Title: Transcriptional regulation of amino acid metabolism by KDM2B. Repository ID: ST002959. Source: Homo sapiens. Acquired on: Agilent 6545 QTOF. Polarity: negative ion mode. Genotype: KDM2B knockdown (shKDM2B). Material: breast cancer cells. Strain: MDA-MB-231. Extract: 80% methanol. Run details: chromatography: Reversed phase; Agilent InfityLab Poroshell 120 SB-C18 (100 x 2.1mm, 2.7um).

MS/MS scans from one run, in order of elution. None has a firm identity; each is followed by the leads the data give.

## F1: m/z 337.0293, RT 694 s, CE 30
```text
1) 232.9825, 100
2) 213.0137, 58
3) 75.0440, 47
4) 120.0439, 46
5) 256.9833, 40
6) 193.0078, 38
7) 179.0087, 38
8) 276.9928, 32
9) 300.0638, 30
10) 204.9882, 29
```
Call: No formula scored well. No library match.

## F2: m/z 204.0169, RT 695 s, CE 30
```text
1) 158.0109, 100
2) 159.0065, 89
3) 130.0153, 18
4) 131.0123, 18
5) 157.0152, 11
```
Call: Neutral losses: CH2O2 to 158.0109, C2H2O3 to 130.0153. No formula scored well. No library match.

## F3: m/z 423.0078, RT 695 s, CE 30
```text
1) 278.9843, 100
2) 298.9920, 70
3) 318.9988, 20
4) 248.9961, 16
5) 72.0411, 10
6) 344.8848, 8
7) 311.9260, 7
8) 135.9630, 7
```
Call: Ranked ion formulas (unconfirmed): C15H11N4O7S2- (84% of fragment height). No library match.

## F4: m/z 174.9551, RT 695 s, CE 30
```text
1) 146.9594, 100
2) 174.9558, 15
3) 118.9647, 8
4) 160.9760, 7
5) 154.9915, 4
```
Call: Probably not a sample metabolite as such: calcium adduct ion, CaC3H3O6-. This scan alone may not settle the call. Confidence 0.84.

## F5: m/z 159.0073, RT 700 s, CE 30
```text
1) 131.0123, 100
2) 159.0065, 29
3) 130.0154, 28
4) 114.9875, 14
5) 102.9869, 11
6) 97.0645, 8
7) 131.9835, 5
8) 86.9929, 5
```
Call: Likely formula C9H4O3 ([M-H]-, ion C9H3O3-). Confidence 0.84.

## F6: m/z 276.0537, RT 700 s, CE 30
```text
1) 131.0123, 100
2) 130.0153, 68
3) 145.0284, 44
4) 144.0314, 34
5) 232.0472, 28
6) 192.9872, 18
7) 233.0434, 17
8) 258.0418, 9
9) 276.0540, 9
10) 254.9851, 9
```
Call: Ranked ion formulas (unconfirmed): C13H11ClN3O2- (55% of fragment height). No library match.

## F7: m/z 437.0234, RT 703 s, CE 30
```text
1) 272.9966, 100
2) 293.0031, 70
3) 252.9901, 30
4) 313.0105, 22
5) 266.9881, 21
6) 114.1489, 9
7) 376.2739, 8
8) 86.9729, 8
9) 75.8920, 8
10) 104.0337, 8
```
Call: Ranked ion formulas (unconfirmed): C13H14N2O13P- (76% of fragment height). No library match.

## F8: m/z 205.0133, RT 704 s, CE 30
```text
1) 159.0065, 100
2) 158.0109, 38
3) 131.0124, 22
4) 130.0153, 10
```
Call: Ion formula probably C10H5O5-. Another ion of the same compound would help confirm this. Confidence 0.69.

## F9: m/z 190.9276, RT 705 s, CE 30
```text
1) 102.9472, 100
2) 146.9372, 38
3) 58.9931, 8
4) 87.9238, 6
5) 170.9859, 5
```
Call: Likely inorganic or metal-containing ion. Confidence 0.80.

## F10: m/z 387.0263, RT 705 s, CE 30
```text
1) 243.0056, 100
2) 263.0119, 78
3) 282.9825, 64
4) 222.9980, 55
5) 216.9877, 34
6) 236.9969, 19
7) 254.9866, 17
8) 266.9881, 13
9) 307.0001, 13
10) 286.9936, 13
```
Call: Ranked ion formulas (unconfirmed): C15H10F3N2O5S- (87% of fragment height). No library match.

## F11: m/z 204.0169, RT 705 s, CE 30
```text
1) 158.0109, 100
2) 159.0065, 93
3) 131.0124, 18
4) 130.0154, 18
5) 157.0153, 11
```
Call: Neutral losses: CH2O2 to 158.0109, C2H2O3 to 130.0154. No formula scored well. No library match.

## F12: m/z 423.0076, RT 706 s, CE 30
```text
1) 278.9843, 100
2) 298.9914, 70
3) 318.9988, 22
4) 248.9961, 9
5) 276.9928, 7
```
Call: Ranked ion formulas (unconfirmed): C15H11N4O7S2- (100% of fragment height). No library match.

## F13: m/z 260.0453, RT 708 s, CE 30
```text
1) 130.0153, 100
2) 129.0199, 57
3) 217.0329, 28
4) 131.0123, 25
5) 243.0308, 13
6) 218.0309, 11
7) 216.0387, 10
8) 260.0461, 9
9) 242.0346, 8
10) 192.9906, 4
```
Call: No formula scored well. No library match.

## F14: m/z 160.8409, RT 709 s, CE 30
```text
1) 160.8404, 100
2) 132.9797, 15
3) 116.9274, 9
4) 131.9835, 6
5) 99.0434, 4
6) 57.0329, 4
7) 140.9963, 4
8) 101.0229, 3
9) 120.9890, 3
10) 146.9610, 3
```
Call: Likely inorganic or metal-containing ion. This scan alone may not settle the call. Confidence 0.78.

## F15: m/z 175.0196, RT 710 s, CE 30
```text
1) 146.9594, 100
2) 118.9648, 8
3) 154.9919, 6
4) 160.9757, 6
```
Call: Likely inorganic or metal-containing ion. Confidence 0.80.

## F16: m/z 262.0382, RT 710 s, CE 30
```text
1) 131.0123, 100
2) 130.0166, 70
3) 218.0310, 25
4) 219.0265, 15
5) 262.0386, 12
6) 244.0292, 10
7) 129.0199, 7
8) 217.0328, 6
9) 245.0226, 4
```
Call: Likely metal adduct ion. Confidence 0.60.

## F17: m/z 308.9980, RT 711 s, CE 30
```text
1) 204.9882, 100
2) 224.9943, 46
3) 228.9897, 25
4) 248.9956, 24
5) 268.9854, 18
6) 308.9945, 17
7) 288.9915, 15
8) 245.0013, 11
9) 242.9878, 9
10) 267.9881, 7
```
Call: Ion formula probably C7H5F7NaO4-. Another ion of the same compound would help confirm this. Confidence 0.68.
Assigned peaks: 224.9943 C6H3F5NaO2- | 242.9878 C5H2F7O3- | 308.9945 C7H5F7NaO4- (precursor)

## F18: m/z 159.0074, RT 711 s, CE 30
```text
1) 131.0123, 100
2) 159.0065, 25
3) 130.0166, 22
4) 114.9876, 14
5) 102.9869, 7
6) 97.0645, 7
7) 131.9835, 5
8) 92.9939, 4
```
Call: Likely formula C9H4O3 ([M-H]-, ion C9H3O3-). Confidence 0.83.

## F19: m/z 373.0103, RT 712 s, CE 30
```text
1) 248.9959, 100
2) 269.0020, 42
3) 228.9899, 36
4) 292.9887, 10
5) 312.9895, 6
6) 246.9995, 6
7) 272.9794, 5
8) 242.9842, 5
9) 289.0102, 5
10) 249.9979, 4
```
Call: Likely metal adduct ion. Confidence 0.55.

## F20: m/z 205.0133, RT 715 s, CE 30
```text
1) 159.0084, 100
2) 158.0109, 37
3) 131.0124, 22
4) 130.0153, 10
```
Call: Ion formula probably C10H5O5-. Another ion of the same compound would help confirm this.

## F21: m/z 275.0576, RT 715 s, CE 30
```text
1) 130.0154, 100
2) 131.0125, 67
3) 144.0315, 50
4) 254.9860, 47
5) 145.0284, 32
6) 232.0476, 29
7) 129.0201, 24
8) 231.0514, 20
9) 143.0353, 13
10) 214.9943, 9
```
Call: Probably not a sample metabolite as such: nickel adduct ion, NiC12H15N3O-. Confidence 0.51.

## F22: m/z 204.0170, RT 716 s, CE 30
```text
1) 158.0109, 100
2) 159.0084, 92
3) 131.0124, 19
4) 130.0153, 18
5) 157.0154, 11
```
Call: Neutral losses: CH2O2 to 158.0109, C2H2O3 to 130.0153. Ranked ion formulas (unconfirmed): C6H7ClN3O3- (72% of fragment height). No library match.

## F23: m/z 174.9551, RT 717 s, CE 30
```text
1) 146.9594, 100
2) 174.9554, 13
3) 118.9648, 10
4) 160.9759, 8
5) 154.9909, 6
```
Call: Probably not a sample metabolite as such: calcium adduct ion, CaC3H3O6-. This scan alone may not settle the call. Confidence 0.84.

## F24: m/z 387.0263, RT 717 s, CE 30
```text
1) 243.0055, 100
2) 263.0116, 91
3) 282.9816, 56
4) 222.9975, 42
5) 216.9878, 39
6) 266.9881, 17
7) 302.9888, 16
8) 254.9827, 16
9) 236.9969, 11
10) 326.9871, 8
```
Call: Neutral losses: C5H8O4 to 254.9827. Ranked ion formulas (unconfirmed): C15H10F3N2O5S- (96% of fragment height). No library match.

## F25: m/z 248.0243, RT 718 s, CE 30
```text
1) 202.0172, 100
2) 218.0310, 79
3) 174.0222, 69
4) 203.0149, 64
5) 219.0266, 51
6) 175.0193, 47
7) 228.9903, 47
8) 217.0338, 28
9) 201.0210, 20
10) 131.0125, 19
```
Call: Neutral losses: CH2O2 to 202.0172, C2H2O3 to 174.0222. No formula scored well. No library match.

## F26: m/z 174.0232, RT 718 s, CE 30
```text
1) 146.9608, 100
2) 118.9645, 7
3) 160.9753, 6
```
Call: Likely inorganic or metal-containing ion. Confidence 0.80.

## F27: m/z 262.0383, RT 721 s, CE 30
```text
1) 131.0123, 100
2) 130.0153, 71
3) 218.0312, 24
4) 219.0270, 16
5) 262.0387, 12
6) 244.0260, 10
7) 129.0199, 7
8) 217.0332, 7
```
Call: Likely metal adduct ion. Confidence 0.60.

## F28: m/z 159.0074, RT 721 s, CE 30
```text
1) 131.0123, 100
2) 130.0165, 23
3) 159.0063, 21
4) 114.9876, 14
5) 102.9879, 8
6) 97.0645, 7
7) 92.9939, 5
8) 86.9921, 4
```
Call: Likely formula C9H4O3 ([M-H]-, ion C9H3O3-). Confidence 0.84.

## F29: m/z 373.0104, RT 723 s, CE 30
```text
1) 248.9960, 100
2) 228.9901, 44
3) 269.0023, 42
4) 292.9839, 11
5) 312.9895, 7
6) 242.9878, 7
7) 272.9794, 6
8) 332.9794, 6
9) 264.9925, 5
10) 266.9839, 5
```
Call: Likely metal adduct ion. Confidence 0.55.

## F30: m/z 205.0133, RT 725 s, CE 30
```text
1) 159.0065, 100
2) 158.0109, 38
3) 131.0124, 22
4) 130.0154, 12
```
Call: Ion formula probably C10H5O5-. Another ion of the same compound would help confirm this. Confidence 0.77.
